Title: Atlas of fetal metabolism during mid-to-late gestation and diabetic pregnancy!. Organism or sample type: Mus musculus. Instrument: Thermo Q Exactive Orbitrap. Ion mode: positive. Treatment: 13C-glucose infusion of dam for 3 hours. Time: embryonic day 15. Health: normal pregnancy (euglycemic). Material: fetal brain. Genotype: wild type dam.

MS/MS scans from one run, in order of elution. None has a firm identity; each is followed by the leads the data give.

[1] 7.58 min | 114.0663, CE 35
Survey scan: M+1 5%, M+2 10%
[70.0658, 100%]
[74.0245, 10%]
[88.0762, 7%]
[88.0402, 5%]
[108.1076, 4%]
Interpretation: C4H8N3O+; most likely C4H7N3O as [M+H]+. No structure assigned.

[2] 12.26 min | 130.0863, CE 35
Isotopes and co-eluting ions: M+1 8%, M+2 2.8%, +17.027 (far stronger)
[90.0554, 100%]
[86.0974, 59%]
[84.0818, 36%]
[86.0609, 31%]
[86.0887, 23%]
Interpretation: Composition C6H12NO2+; not identified further. A better scan would help confirm this.
Peaks:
84.0818 C5H10N+ loss of CH2O2
86.0609 C4H8NO+ loss of C2H4O
86.0974 C5H12N+ loss of CO2
90.0554 C3H8NO2+ loss of C3H4

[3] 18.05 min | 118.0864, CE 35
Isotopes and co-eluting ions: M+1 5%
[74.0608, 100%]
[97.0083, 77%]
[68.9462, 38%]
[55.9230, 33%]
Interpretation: Tentative composition C5H12NO2+. Some main peaks are unassigned, so the spectrum may be mixed.

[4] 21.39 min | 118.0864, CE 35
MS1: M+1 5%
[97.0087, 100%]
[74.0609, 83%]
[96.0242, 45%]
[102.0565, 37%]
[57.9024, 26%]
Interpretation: Composition C5H12NO2+; not identified further. A better scan would help confirm this. Some main peaks are unassigned, so the spectrum may be mixed.

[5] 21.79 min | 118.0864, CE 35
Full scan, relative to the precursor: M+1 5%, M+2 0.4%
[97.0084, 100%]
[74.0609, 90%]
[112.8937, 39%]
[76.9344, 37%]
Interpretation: Composition C5H12NO2+; not identified further. A better scan would help confirm this. Some main peaks are unassigned, so the spectrum may be mixed.

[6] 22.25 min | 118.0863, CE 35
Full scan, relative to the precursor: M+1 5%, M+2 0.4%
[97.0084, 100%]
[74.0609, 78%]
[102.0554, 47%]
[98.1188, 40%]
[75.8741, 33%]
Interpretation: Composition C5H12NO2+; not identified further. Some main peaks are unassigned, so the spectrum may be mixed.

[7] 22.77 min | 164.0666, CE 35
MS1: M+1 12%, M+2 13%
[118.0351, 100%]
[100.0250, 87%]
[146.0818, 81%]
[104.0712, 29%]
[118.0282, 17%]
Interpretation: Probably not a sample metabolite as such: magnesium adduct ion, MgC6H10N3O+. A better scan would help confirm this.

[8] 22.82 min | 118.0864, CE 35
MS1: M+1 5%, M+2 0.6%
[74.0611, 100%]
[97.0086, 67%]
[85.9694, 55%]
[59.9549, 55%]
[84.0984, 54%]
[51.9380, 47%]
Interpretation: Composition C5H12NO2+; not identified further. A better scan would help confirm this. Some main peaks are unassigned, so the spectrum may be mixed.

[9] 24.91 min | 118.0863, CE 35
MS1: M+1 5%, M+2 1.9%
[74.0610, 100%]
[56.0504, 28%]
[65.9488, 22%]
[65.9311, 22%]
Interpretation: Tentative composition C5H12NO2+.
Peaks:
56.0504 C3H6N+ loss of C2H6O2
74.0610 C3H8NO+ loss of C2H4O
